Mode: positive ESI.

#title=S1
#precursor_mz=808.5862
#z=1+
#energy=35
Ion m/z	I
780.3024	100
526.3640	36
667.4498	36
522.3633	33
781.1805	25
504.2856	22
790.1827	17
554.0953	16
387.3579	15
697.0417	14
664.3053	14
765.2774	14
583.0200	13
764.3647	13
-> Ion formula probably C46H83NO8P+. Some main peaks are unassigned, so the spectrum may be mixed. Eluted at 47.9 min.

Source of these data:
Species named by the depositors: Spinacia oleracea
Instrument: LTQ-FT (Thermo Fisher Scientific)
This injection: treatment: UV cut film; organism: Spinacia oleracea; cultivar: Wasesaradaakari; tissue: leaf
Accession: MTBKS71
